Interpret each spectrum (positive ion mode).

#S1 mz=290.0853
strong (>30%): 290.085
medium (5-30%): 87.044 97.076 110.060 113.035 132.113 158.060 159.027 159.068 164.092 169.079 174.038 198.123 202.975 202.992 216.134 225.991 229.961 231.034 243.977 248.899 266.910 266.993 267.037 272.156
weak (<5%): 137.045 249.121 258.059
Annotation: Best ion formula, uncertain: C10H13N5NaO4+. This ion alone may not settle the call. tR 0.8 min.

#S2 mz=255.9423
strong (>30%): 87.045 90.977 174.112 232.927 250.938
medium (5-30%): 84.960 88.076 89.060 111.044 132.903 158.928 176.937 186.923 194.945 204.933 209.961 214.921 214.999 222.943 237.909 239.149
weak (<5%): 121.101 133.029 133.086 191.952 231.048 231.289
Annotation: Reads as inorganic or metal-containing ion. Estimated probability 0.65. tR 0.7 min.

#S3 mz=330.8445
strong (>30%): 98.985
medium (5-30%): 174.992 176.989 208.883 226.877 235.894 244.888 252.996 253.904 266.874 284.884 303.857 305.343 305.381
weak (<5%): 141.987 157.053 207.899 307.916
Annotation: Reads as inorganic or metal-containing ion. Estimated probability 0.80. tR 0.3 min.

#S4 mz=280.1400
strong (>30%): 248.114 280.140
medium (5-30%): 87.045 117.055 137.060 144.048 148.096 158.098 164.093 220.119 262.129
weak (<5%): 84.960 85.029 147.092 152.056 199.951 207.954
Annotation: Precursor loses CH4O to 248.114. By mass alone: 117.055 C5H9O3+, 87.045 C4H7O2+. tR 0.8 min.

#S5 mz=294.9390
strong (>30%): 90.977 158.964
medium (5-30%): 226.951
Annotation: Reads as inorganic or metal-containing ion. Estimated probability 0.80. tR 0.7 min.

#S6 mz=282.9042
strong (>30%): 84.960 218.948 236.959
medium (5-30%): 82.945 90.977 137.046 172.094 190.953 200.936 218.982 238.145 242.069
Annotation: Reads as inorganic or metal-containing ion. Estimated probability 0.80. tR 0.7 min.

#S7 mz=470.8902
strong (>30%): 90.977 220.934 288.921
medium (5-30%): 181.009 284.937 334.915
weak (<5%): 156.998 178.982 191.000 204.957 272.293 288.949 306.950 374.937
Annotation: Reads as inorganic or metal-containing ion. Estimated probability 0.80. tR 0.8 min.

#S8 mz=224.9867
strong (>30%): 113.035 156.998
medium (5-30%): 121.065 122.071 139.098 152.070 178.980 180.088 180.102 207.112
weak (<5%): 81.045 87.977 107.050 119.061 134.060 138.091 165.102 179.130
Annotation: Precursor loses CH2O2 to 178.980. tR 0.8 min.

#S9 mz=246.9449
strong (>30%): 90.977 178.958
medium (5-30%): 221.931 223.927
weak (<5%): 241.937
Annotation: Reads as inorganic or metal-containing ion. Estimated probability 0.80. tR 0.7 min.

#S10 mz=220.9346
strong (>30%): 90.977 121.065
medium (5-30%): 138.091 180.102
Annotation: Unknown. tR 0.7 min.

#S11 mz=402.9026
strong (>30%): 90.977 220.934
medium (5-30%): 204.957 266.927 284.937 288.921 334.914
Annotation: Reads as inorganic or metal-containing ion. Estimated probability 0.80. tR 0.7 min.

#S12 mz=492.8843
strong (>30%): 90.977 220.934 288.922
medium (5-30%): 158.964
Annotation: Reads as inorganic or metal-containing ion. Estimated probability 0.80. tR 0.7 min.

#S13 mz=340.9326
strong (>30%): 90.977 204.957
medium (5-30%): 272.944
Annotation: Reads as inorganic or metal-containing ion. Estimated probability 0.80. tR 0.7 min.

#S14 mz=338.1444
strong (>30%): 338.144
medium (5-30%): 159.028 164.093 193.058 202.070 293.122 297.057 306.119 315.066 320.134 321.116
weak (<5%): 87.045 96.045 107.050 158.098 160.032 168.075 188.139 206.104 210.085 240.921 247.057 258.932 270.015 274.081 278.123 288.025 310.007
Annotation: Composition C12H21N5NaO5+; not identified further. A better scan would help confirm this. Estimated probability 0.91. tR 0.8 min.
Assigned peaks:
  87.045 = C4H7O2+
  96.045 = C5H6NO+
  107.050 = C7H7O+
  159.028 = C5H4N4NaO+
  164.093 = C7H10N5+
  168.075 = C5H11N3NaO2+
  188.139 = C8H18N3O2+
  193.058 = C7H10N2NaO3+
  206.104 = C9H12N5O+
  210.085 = C7H13N3NaO3+
  278.123 = C10H17N5NaO3+ loss of C2H4O2
  293.122 = C11H18N4NaO4+ loss of CH3NO
  320.134 = C12H19N5NaO4+ loss of H2O
  321.116 = C12H18N4NaO5+ loss of NH3
  338.144 = precursor

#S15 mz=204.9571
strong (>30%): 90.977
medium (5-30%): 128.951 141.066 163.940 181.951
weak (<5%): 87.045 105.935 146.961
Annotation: Reads as inorganic or metal-containing ion. Estimated probability 0.80. tR 0.8 min.

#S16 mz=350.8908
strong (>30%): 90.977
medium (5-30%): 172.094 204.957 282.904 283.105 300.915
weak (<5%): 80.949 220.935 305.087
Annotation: Reads as inorganic or metal-containing ion. Estimated probability 0.80. tR 0.7 min.

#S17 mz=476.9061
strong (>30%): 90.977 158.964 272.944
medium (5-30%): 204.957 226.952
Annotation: Reads as inorganic or metal-containing ion. Estimated probability 0.80. tR 0.7 min.

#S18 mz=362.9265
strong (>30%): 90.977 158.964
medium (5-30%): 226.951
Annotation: Reads as inorganic or metal-containing ion. Estimated probability 0.80. tR 0.7 min.

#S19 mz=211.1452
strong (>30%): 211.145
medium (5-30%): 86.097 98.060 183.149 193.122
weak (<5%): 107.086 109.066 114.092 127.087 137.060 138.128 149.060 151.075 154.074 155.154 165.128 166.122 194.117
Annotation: Tentatively Cyclo(proline-leucine), CC(C)CC1NC(=O)C2CCCN2C1=O or a related isomer (C11H18N2O2, [M+H]+). Estimated probability 0.63. tR 0.3 min.
Ranked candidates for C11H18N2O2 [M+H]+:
  22% Cyclo(proline-leucine), CC(C)CC1NC(=O)C2CCCN2C1=O
  6% CCCCC1NC(=O)C2CCCN2C1=O
  72% none of these
Assigned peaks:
  86.097 = C5H12N+
  98.060 = C5H8NO+
  109.066 = C7H9O+
  114.092 = C6H12NO+ loss of C5H7NO
  138.128 = C9H16N+ loss of C2H3NO2
  151.075 = C9H11O2+ loss of C2H8N2
  155.154 = C9H19N2+ loss of C2O2
  166.122 = C10H16NO+ loss of CH3NO
  183.149 = C10H19N2O+ loss of CO
  194.117 = C11H16NO2+ loss of NH3
  211.145 = precursor

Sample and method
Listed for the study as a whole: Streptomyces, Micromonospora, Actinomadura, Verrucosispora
MS platform: Q Exactive
Sample metadata: extract: ethyl acetate; time: 7 days; medium: medium A1; strain: PTE-020; method: Q Exactive, C18, positive mode; material: bacterial culture crude extract
Project: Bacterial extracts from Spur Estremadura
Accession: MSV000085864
